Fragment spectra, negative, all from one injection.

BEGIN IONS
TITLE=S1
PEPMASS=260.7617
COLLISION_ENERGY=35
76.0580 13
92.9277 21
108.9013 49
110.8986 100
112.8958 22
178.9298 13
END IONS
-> Likely inorganic or metal-containing ion. A better scan would help confirm this. Eluted at 0.8 min.

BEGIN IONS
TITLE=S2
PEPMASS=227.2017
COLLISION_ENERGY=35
59.0135 50 C2H3O2-
67.0833 10
135.0221 10
140.8457 10
142.9978 9
227.2013 100 C14H27O2- precursor
END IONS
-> C14H27O2-; most likely C14H28O2 as [M-H]-. No structure assigned. Eluted at 0.8 min.
Chance of each structure for C14H28O2 [M-H]-: 25% Dodecyl acetate, CCCCCCCCCCCCOC(C)=O; 3% dodecan-6-yl acetate, CCCCCCC(CCCCC)OC(C)=O; 72% not listed

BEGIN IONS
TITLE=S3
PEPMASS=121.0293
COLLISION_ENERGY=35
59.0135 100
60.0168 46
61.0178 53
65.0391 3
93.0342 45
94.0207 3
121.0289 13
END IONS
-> C7H5O2-; most likely C7H6O2 as [M-H]-. No structure assigned. Eluted at 0.8 min.

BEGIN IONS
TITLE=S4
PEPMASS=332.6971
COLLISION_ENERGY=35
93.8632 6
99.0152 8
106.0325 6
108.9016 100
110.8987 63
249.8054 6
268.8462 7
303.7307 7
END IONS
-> Likely inorganic or metal-containing ion. A better scan would help confirm this. Eluted at 0.8 min.

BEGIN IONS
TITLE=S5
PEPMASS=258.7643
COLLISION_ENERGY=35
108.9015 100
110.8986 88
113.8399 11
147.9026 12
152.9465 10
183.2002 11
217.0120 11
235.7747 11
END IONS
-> Likely inorganic or metal-containing ion. Eluted at 0.8 min.

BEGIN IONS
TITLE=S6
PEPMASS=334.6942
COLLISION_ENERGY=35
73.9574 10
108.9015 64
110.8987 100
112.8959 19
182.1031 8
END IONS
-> Likely inorganic or metal-containing ion. Eluted at 0.8 min.

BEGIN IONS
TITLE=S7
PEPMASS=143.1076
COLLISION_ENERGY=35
59.0135 100 C2H3O2- (loss of C6H12)
143.1073 33 C8H15O2- precursor
END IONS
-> C8H15O2-; most likely C8H16O2 as [M-H]-. No structure assigned. Eluted at 0.8 min.
Chance of each structure for C8H16O2 [M-H]-: 25% Hexyl acetate, CCCCCCOC(C)=O; 75% not listed

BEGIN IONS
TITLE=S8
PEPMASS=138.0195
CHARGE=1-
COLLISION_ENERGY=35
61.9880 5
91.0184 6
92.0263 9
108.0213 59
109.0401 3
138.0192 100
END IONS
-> C6H4NO3-; most likely C6H5NO3 as [M-H]-. No structure assigned. Eluted at 0.8 min.

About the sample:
Organism: Vibrio cholerae
MS platform: Thermo Fusion Orbitrap
Run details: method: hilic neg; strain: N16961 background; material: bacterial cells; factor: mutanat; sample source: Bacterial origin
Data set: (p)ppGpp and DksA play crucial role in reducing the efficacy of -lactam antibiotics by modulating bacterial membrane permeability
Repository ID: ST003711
